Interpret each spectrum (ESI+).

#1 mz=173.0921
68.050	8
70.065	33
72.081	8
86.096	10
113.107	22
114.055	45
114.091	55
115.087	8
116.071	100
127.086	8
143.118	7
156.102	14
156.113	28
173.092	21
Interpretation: [M+H]+ of C7H12N2O3; probably Glycyl-L-proline, NCC(=O)N1CCCC1C(=O)O or a near isomer. A better scan would help confirm this. tR 0.3 min.
Candidates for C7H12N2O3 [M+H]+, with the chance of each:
- Glycyl-L-proline, NCC(=O)N1CCCC1C(=O)O (0.79)
- none of these (0.21)
Annotated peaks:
- m/z 68.050 C4H6N+ (C3H7NO3 lost)
- m/z 70.065 C4H8N+ (C3H5NO3 lost)
- m/z 72.081 C4H10N+ (C3H3NO3 lost)
- m/z 86.096 C5H12N+ (C2HNO3 lost)
- m/z 114.055 C5H8NO2+ (C2H5NO lost)
- m/z 114.091 C6H12NO+ (CHNO2 lost)
- m/z 115.087 C5H11N2O+ (C2H2O2 lost)
- m/z 116.071 C5H10NO2+ (C2H3NO lost)
- m/z 127.086 C6H11N2O+ (CH2O2 lost)
- m/z 173.092 precursor

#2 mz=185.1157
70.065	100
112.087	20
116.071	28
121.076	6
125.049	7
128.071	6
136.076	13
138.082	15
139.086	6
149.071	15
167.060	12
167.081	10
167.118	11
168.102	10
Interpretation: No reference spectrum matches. Formula: undetermined. Fragments with one fitting formula: 128.071 C6H10NO2+, 116.071 C5H10NO2+, 112.087 C5H10N3+. tR 0.3 min.

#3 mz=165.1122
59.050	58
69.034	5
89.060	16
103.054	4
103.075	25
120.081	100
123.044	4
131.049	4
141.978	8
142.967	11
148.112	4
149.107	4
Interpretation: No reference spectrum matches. Formula: undetermined. Fragments with one fitting formula: 120.081 C8H10N+, 103.075 C5H11O2+, 89.060 C4H9O2+, 59.050 C3H7O+. Commonly read as 120.081 (phenylalanine immonium), 89.060 (polyethylene glycol unit), though other structures fit. tR 0.6 min.

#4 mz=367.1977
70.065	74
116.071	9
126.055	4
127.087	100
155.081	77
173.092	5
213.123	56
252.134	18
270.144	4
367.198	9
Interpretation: Tentatively NCC(=O)N1CCCC1C(=O)N1CCCC1C(=O)N1CCCC1C(=O)O or a related isomer (C17H26N4O5, [M+H]+). tR 0.4 min.
Candidates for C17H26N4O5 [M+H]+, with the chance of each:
- NCC(=O)N1CCCC1C(=O)N1CCCC1C(=O)N1CCCC1C(=O)O (0.65)
- none of these (0.35)
Annotated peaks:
- m/z 70.065 C4H8N+
- m/z 116.071 C5H10NO2+
- m/z 127.087 C6H11N2O+
- m/z 155.081 C7H11N2O2+
- m/z 173.092 C7H13N2O3+ (C10H14N2O2 lost)
- m/z 213.123 C10H17N2O3+ (C7H10N2O2 lost)
- m/z 252.134 C12H18N3O3+ (C5H9NO2 lost)
- m/z 367.198 precursor

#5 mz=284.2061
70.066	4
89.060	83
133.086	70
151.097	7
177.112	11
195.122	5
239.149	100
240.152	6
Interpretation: [M+NH4]+ of C12H26O6; best candidate, uncertain: 3,6,9,12,15-Pentaoxaheptadecan-1-ol, CCOCCOCCOCCOCCOCCO. Likely class: Organooxygen compounds. tR 0.8 min.
Candidates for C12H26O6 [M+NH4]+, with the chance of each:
- 3,6,9,12,15-Pentaoxaheptadecan-1-ol, CCOCCOCCOCCOCCOCCO (0.55)
- none of these (0.45)
Annotated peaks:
- m/z 89.060 C4H9O2+ (C8H21NO4 lost)
- m/z 133.086 C6H13O3+ (C6H17NO3 lost)
- m/z 151.097 C6H15O4+ (C6H15NO2 lost)
- m/z 195.122 C8H19O5+ (C4H11NO lost)
- m/z 239.149 C10H23O6+ (C2H7N lost)

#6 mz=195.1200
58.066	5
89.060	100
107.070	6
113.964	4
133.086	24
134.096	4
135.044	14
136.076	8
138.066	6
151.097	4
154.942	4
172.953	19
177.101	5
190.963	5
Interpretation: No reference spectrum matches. Formula: undetermined. tR 0.6 min.

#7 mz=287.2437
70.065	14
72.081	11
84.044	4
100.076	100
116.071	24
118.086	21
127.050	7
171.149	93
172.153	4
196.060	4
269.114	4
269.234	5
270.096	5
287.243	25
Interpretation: Likely N1,N12-Diacetylspermine, CC(=O)NCCCNCCCCNCCCNC(C)=O (C14H30N4O2, [M+H]+). Likely class: Carboximidic acids and derivatives. tR 0.3 min.
Candidates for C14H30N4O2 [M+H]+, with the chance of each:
- N1,N12-Diacetylspermine, CC(=O)NCCCNCCCCNCCCNC(C)=O (0.70)
- none of these (0.30)
Annotated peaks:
- m/z 70.065 C4H8N+
- m/z 72.081 C4H10N+
- m/z 84.044 C4H6NO+
- m/z 100.076 C5H10NO+ (*CCCNC(C)=O)
- m/z 116.071 C5H10NO2+ (C9H21N3 lost)
- m/z 118.086 C5H12NO2+ (C9H19N3 lost)
- m/z 127.050 C5H7N2O2+ (C9H24N2 lost)
- m/z 171.149 C9H19N2O+ (*CCCCNCCCNC(C)=O)
- m/z 269.234 C14H29N4O+ (H2O lost)
- m/z 287.243 precursor

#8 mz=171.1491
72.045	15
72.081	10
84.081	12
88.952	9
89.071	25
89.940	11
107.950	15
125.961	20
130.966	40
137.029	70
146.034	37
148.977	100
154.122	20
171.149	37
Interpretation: C9H19N2O+; most likely C9H18N2O as [M+H]+. No structure assigned. Much of the strong signal is not assigned to this ion. tR 0.6 min.

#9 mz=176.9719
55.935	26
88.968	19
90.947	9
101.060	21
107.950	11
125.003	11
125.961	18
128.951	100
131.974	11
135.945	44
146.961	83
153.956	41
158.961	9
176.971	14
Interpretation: Likely inorganic or metal-containing ion. tR 0.7 min.

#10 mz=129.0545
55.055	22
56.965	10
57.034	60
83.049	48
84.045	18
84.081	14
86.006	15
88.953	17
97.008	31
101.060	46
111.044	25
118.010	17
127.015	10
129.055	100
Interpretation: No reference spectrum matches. Formula: undetermined. Losses from the precursor: H2O to 111.044, CO to 101.060, CH2O2 to 83.049, C2H2O3 to 55.055. Fragments with one fitting formula: 111.044 C6H7O2+, 101.060 C5H9O2+, 84.045 C4H6NO+, 83.049 C5H7O+, 57.034 C3H5O+, 55.055 C4H7+. Commonly read as 84.045 (glutamate or glutamine fragment), though other structures fit. tR 0.7 min.

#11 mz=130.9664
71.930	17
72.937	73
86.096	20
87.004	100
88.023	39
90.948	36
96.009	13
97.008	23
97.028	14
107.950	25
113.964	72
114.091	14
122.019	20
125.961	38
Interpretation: Likely iron adduct ion: FeC2H5NO2+. tR 0.7 min.

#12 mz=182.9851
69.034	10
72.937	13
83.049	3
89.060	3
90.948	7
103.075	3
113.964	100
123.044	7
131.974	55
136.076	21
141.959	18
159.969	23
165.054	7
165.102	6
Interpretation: Likely iron adduct ion: FeC5H7N2O2+. tR 0.6 min.

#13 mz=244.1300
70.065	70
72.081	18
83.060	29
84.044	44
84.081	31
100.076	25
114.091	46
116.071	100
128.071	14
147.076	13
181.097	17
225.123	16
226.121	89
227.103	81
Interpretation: Tentatively glutaminylproline, NC(=O)CCC(N)C(=O)N1CCCC1C(=O)O or a related isomer (C10H17N3O4, [M+H]+). Likely class: Carboxylic acids and derivatives. tR 0.4 min.
Candidates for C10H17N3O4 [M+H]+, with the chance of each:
- glutaminylproline, NC(=O)CCC(N)C(=O)N1CCCC1C(=O)O (0.63)
- none of these (0.37)
Annotated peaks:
- m/z 70.065 C4H8N+ (C6H10N2O4 lost)
- m/z 72.081 C4H10N+ (C6H8N2O4 lost)
- m/z 83.060 C4H7N2+ (C6H11NO4 lost)
- m/z 84.044 C4H6NO+ (C6H12N2O3 lost)
- m/z 84.081 C5H10N+ (C5H8N2O4 lost)
- m/z 100.076 C5H10NO+ (C5H8N2O3 lost)
- m/z 114.091 C6H12NO+ (C4H6N2O3 lost)
- m/z 116.071 C5H10NO2+ (C5H8N2O2 lost)
- m/z 128.071 C6H10NO2+ (C4H8N2O2 lost)
- m/z 147.076 C5H11N2O3+ (C5H7NO lost)
- m/z 181.097 C9H13N2O2+ (CH5NO2 lost)
- m/z 227.103 C10H15N2O4+ (NH3 lost)

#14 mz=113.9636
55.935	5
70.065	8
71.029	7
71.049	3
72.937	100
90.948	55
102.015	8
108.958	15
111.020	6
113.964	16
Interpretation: Likely iron adduct ion: FeC2H4NO+. tR 0.6 min.

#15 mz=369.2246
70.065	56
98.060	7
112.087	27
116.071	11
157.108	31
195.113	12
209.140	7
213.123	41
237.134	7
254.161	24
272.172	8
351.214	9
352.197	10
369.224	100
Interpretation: [M+H]+ of C16H28N6O4; probably H-arg-pro-pro-oh sulfate salt, NC(N)=NCCCC(N)C(=O)N1CCCC1C(=O)N1CCCC1C(=O)O or a near isomer. Likely class: Polypeptides. tR 0.3 min.
Candidates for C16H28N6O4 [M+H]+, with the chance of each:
- H-arg-pro-pro-oh sulfate salt, NC(N)=NCCCC(N)C(=O)N1CCCC1C(=O)N1CCCC1C(=O)O (0.76)
- none of these (0.24)
Annotated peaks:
- m/z 70.065 C4H8N+
- m/z 98.060 C5H8NO+
- m/z 112.087 C5H10N3+
- m/z 116.071 C5H10NO2+
- m/z 157.108 C6H13N4O+
- m/z 195.113 C10H15N2O2+ (C6H14N4O2 lost)
- m/z 209.140 C10H17N4O+ (C6H12N2O3 lost)
- m/z 213.123 C10H17N2O3+ (C6H12N4O lost)
- m/z 237.134 C11H17N4O2+ (C5H12N2O2 lost)
- m/z 254.161 C11H20N5O2+ (C5H9NO2 lost)
- m/z 272.172 C11H22N5O3+ (C5H7NO lost)
- m/z 351.214 C16H27N6O3+ (H2O lost)
- m/z 352.197 C16H26N5O4+ (NH3 lost)
- m/z 369.224 precursor

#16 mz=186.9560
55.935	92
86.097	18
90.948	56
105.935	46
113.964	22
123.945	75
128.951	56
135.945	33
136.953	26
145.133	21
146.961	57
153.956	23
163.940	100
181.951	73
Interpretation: Likely inorganic or metal-containing ion. tR 0.7 min.

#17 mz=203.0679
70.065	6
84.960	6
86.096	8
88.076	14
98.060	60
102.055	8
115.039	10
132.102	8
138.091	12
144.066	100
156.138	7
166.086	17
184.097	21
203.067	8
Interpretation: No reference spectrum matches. Formula: undetermined. Fragments with one fitting formula: 144.066 C6H10NO3+, 115.039 C5H7O3+, 102.055 C4H8NO2+, 98.060 C5H8NO+, 88.076 C4H10NO+, 86.096 C5H12N+, 70.065 C4H8N+. tR 0.5 min.

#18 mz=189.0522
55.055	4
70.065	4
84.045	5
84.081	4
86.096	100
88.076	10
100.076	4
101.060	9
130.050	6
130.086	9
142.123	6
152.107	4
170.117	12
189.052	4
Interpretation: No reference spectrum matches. Formula: undetermined. Fragments with one fitting formula: 130.050 C5H8NO3+, 101.060 C5H9O2+, 84.045 C4H6NO+. tR 0.4 min.

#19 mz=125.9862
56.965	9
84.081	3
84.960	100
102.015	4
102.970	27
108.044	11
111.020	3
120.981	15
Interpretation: Likely calcium adduct ion: CaC3H4NO2+. tR 0.6 min.

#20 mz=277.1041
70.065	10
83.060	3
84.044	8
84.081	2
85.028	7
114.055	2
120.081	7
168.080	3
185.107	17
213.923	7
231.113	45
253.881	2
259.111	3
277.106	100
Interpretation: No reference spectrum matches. Formula: undetermined. Fragments with one fitting formula: 120.081 C8H10N+, 114.055 C5H8NO2+, 85.028 C4H5O2+, 84.044 C4H6NO+, 83.060 C4H7N2+, 70.065 C4H8N+. Commonly read as 120.081 (phenylalanine immonium), 84.044 (glutamate or glutamine fragment), 70.065 (proline immonium), though other structures fit. tR 0.8 min.

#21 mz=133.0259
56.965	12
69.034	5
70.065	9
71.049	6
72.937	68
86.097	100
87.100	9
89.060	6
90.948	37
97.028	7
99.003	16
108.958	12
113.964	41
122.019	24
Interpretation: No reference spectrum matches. Formula: undetermined. Fragments with one fitting formula: 97.028 C5H5O2+, 69.034 C4H5O+. tR 0.6 min.

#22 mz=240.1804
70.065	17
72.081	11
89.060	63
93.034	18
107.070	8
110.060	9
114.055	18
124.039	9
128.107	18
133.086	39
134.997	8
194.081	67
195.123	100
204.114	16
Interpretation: C10H26NO5+; most likely C10H22O5 as [M+NH4]+. No structure assigned. A better scan would help confirm this. tR 0.5 min.
Candidates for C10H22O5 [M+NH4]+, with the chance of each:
- 3,6,9,12-Tetraoxatetradecan-1-ol, CCOCCOCCOCCOCCO (0.46)
- none of these (0.54)
Annotated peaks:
- m/z 89.060 C4H9O2+ (C6H17NO3 lost)
- m/z 93.034 C6H5O+ (C4H21NO4 lost)
- m/z 107.070 C4H11O3+ (C6H15NO2 lost)
- m/z 195.123 C8H19O5+ (C2H7N lost)

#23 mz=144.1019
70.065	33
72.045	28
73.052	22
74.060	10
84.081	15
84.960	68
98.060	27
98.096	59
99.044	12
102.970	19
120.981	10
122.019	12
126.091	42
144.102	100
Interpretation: Composition C7H14NO2+; not identified further. tR 0.5 min.
Annotated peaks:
- m/z 70.065 C4H8N+ (C3H6O2 lost)
- m/z 72.045 C3H6NO+ (C4H8O lost)
- m/z 74.060 C3H8NO+ (C4H6O lost)
- m/z 84.081 C5H10N+ (C2H4O2 lost)
- m/z 98.060 C5H8NO+ (C2H6O lost)
- m/z 98.096 C6H12N+ (CH2O2 lost)
- m/z 99.044 C5H7O2+ (C2H7N lost)
- m/z 126.091 C7H12NO+ (H2O lost)
- m/z 144.102 precursor

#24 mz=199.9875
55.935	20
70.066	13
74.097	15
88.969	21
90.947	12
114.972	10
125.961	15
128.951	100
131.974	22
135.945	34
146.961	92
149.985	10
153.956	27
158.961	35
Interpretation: Likely inorganic or metal-containing ion. tR 0.7 min.

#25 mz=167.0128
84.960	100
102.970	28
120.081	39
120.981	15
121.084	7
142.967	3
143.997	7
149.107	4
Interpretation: Likely calcium adduct ion: CaC5H7N2O2+. tR 0.6 min.

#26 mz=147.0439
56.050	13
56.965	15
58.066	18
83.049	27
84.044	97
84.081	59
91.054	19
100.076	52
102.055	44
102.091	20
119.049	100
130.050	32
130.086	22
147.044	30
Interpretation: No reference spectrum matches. Formula: undetermined. Losses from the precursor: CO to 119.049. Fragments with one fitting formula: 100.076 C5H10NO+, 91.054 C7H7+, 84.081 C5H10N+, 84.044 C4H6NO+, 83.049 C5H7O+, 58.066 C3H8N+, 56.050 C3H6N+. Commonly read as 91.054 (benzyl or tropylium), 84.081 (lysine or pipecolate immonium), 84.044 (glutamate or glutamine fragment), though other structures fit. tR 0.4 min.

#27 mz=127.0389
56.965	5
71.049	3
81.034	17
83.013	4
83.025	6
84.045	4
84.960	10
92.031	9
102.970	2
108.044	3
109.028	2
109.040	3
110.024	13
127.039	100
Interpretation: Composition C6H7O3+; not identified further. tR 0.4 min.

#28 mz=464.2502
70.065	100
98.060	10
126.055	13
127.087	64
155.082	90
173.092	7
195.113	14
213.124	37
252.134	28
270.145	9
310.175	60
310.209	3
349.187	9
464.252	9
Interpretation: [M+H]+ of C22H33N5O6; probably NCC(=O)N1CCCC1C(=O)N1CCCC1C(=O)N1CCCC1C(=O)N1CCCC1C(=O)O or a near isomer. tR 0.6 min.
Candidates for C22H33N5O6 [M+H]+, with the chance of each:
- NCC(=O)N1CCCC1C(=O)N1CCCC1C(=O)N1CCCC1C(=O)N1CCCC1C(=O)O (0.75)
- none of these (0.25)
Annotated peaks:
- m/z 70.065 C4H8N+
- m/z 98.060 C5H8NO+
- m/z 126.055 C6H8NO2+
- m/z 127.087 C6H11N2O+
- m/z 155.082 C7H11N2O2+
- m/z 173.092 C7H13N2O3+
- m/z 195.113 C10H15N2O2+
- m/z 213.124 C10H17N2O3+
- m/z 252.134 C12H18N3O3+
- m/z 270.145 C12H20N3O4+ (C10H14N2O2 lost)
- m/z 310.175 C15H24N3O4+ (C7H10N2O2 lost)
- m/z 349.187 C17H25N4O4+ (C5H9NO2 lost)
- m/z 464.252 precursor

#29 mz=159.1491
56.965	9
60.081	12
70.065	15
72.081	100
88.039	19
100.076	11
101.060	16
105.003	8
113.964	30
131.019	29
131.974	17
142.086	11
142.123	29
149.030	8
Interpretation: C8H19N2O+; most likely C8H18N2O as [M+H]+. No structure assigned. tR 0.3 min.
Annotated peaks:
- m/z 60.081 C3H10N+ (C5H9NO lost)
- m/z 70.065 C4H8N+ (C4H11NO lost)
- m/z 72.081 C4H10N+ (C4H9NO lost)
- m/z 100.076 C5H10NO+ (C3H9N lost)
- m/z 142.123 C8H16NO+ (NH3 lost)

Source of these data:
Organism: Homo sapiens
Instrument: Q Exactive
Material: saliva
Time: 12:00 h
Extract: 80% methanol
Study: SEED - Saliva Dataset
